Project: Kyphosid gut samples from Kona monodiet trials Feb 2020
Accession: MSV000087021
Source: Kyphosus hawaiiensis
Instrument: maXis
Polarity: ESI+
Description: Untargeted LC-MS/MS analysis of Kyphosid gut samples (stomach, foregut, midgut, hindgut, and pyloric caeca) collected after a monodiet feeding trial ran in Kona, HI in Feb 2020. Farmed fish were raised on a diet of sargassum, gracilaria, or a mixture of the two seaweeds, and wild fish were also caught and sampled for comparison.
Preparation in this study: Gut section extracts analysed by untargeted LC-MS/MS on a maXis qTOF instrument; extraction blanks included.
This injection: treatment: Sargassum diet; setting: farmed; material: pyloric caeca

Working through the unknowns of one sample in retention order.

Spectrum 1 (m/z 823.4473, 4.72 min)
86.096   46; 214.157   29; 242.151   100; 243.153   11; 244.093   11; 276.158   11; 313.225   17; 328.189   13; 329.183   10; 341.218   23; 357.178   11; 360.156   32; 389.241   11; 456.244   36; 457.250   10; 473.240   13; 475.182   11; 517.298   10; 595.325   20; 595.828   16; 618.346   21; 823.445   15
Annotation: By mass alone: 86.096 C5H12N+. No confident formula. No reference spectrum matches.

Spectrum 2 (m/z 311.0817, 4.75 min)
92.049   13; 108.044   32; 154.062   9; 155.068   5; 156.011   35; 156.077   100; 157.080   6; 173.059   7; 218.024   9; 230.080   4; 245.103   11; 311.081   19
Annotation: Fragments: 156.077 C6H10N3O2+, 156.011 C6H6NO2S+, 108.044 C6H6NO+. [M+H]+ of C12H14N4O4S, probably Sulfadimethoxine, COc1cc(NS(=O)(=O)c2ccc(N)cc2)nc(OC)n1. Likely class: Benzene and substituted derivatives.
Ranked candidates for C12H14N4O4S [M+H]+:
- 0.79 Sulfadimethoxine, COc1cc(NS(=O)(=O)c2ccc(N)cc2)nc(OC)n1
- 0.09 sulphamoprine, COc1cc(OC)nc(NS(=O)(=O)c2ccc(N)cc2)n1
- 0.05 Sulfadoxine, COc1ncnc(NS(=O)(=O)c2ccc(N)cc2)c1OC
- 0.07 something else

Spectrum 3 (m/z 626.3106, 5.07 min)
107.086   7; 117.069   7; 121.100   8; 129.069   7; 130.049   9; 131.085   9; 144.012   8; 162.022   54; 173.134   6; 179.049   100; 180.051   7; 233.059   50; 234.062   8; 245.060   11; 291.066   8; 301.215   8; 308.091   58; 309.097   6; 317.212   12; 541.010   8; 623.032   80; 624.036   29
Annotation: Assigned ions: 317.212 C20H29O3+, 162.022 C5H8NO3S+, 131.085 C10H11+, 130.049 C5H8NO3+. Ion formula probably C30H48N3O9S+. Likely class: Carboxylic acids and derivatives.

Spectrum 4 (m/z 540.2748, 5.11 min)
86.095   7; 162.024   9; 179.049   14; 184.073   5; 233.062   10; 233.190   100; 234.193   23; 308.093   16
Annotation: Assigned ions: 308.093 C15H18NO4S+, 233.190 C16H25O+, 233.062 C13H13O2S+, 86.095 C5H12N+. Ion formula probably C26H42N3O7S+. Likely class: Carboxylic acids and derivatives.

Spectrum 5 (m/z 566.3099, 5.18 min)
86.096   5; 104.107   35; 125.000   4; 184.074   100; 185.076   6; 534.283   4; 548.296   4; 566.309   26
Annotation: Assigned ions: 548.296 C26H47NO9P+, 534.283 C25H45NO9P+, 184.074 C5H15NO4P+, 125.000 C2H6O4P+, 104.107 C5H14NO+, 86.096 C5H12N+. Ion formula probably C26H49NO10P+.

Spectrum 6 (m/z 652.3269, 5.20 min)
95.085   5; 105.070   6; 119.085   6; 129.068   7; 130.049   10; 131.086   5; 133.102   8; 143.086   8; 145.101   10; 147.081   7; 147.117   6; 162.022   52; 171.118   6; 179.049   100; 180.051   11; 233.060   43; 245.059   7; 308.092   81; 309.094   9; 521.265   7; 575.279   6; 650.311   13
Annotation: Assigned ions: 162.022 C5H8NO3S+, 130.049 C5H8NO3+. C32H50N3O9S+; most likely C32H49N3O9S as [M+H]+. No structure assigned. Likely class: Carboxylic acids and derivatives.
Ranked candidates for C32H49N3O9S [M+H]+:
- 0.11 CCC=CCC=CCC(O)C(C=CC=CC=CCCCCCC(=O)O)SCC(NC(=O)CCC(N)C(=O)O)C(=O)NCC(=O)O (in silico)
- 0.08 CCCCCCCc1ccc(CC=CC(SCC(NC(=O)CCC(N)C(=O)O)C(=O)NCC(=O)O)C(O)CCCC(=O)O)cc1
- 0.04 CCC=CCC(=O)CC(C=CCC=CCC=CCCCCCC(=O)O)SCC(NC(=O)CCC(N)C(=O)O)C(=O)NCC(=O)O
- 0.03 CCC=CCC=CC(CC(=O)CC=CCC=CCCCCCC(=O)O)SCC(NC(=O)CCC(N)C(=O)O)C(=O)NCC(=O)O
- 0.74 something else

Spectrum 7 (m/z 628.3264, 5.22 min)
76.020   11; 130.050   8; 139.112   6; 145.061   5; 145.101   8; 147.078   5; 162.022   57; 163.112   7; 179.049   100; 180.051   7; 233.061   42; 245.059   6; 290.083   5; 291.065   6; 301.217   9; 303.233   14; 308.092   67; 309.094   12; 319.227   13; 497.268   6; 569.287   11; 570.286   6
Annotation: By mass alone: 163.112 C11H15O+, 145.101 C11H13+, 139.112 C9H15O+, 130.050 C5H8NO3+. No confident formula. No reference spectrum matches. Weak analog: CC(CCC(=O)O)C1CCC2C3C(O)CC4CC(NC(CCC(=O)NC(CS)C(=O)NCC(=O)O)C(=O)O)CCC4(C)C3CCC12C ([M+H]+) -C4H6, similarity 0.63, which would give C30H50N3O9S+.

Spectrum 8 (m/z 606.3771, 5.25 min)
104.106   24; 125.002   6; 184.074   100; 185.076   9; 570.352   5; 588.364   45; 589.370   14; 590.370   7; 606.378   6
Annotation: Mass differences fit H2O to 588.364. By mass alone: 104.106 C5H14NO+. Tentative formulas, best first: C32H52N3O8+ (85% of fragment height). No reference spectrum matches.

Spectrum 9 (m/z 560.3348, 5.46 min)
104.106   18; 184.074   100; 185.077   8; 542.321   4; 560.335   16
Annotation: Peaks explained: 542.321 C28H49NO7P+, 184.074 C5H15NO4P+, 104.106 C5H14NO+. C28H51NO8P+; most likely C28H50NO8P as [M+H]+. No structure assigned. Likely class: Glycerophospholipids.

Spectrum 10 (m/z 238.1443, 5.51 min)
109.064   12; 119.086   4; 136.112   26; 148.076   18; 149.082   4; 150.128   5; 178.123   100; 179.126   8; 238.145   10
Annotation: Mass differences fit C2H4O2 to 178.123. C13H20NO3+; most likely C13H19NO3 as [M+H]+. No structure assigned.

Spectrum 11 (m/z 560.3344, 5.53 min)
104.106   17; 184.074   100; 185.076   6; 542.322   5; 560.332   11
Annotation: C28H51NO8P+; most likely C28H50NO8P as [M+H]+. No structure assigned. Likely class: Glycerophospholipids.

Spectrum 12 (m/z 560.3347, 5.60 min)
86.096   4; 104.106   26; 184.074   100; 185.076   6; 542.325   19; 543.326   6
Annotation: Probably LPC 20:4;O, C28H50NO8P, as [M+H]+.

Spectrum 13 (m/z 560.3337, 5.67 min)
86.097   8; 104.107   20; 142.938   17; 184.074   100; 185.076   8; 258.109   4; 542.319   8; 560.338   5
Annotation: Peaks explained: 258.109 C8H21NO6P+, 184.074 C5H15NO4P+, 104.107 C5H14NO+, 86.097 C5H12N+. C28H51NO8P+; most likely C28H50NO8P as [M+H]+. No structure assigned. Likely class: Glycerophospholipids.

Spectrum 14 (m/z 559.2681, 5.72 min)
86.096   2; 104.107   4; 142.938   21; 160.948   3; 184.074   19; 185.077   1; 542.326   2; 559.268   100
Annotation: By mass alone: 104.107 C5H14NO+, 86.096 C5H12N+. No confident formula. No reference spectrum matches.

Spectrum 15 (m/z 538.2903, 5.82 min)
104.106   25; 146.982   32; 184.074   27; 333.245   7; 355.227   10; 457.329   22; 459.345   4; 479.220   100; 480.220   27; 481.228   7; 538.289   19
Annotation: Ion formula probably C26H46NNaO7P+. A better scan would help confirm this.

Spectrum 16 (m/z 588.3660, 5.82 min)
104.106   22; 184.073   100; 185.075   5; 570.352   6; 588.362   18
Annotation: Probably PC 22:3, C30H54NO8P, as [M+H]+. A better scan would help confirm this.

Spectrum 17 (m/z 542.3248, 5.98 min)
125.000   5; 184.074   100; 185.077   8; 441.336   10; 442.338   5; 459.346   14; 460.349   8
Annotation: Fragments: 184.074 C5H15NO4P+, 125.000 C2H6O4P+. C28H49NO7P+; most likely C28H48NO7P as [M+H]+. No structure assigned. Likely class: Glycerophospholipids.

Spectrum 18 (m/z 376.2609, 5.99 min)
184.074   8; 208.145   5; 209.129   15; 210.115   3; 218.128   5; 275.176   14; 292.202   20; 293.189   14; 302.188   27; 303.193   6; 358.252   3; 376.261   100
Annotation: Assigned ions: 292.202 C16H26N3O2+, 209.129 C11H17N2O2+. Tentatively CC(C)(C)C(=O)Nc1cc(NC(=O)C(C)(C)C)cc(NC(=O)C(C)(C)C)c1 (C21H33N3O3, [M+H]+). Likely class: Benzene and substituted derivatives.
Ranked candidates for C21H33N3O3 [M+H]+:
- 0.69 CC(C)(C)C(=O)Nc1cc(NC(=O)C(C)(C)C)cc(NC(=O)C(C)(C)C)c1
- 0.31 something else

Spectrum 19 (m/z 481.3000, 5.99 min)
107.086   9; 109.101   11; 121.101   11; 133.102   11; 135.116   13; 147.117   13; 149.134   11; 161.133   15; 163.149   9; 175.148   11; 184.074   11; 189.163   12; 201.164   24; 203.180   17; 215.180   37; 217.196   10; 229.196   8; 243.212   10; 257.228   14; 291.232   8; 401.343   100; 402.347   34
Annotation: Mass differences fit SO3 to 401.343. Assigned ions: 401.343 C27H45O2+, 257.228 C16H33S+, 215.180 C16H23+, 203.180 C15H23+, 201.164 C15H21+, 161.133 C12H17+. C27H45O5S+; most likely C27H48O7S as [M+H-2H2O]+. No structure assigned. Likely class: Steroids and steroid derivatives.

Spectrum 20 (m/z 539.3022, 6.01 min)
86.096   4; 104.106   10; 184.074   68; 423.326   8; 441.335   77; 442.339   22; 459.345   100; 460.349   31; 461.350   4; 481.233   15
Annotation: Mass differences fit SO3 to 459.345. By mass alone: 104.106 C5H14NO+. No confident formula. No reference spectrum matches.

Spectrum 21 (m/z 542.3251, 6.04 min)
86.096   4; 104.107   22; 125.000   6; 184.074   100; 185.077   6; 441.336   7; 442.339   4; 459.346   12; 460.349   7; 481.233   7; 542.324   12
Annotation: Peaks explained: 184.074 C5H15NO4P+, 104.107 C5H14NO+. C28H49NO7P+; most likely C28H48NO7P as [M+H]+. No structure assigned. Likely class: Glycerophospholipids.

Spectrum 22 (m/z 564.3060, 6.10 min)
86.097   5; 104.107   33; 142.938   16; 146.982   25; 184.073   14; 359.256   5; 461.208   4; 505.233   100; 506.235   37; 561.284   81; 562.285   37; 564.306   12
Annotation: Fragments: 505.233 C25H39NaO7P+, 104.107 C5H14NO+. Probably LPC 20:5, C28H48NO7P, as [M+Na]+.
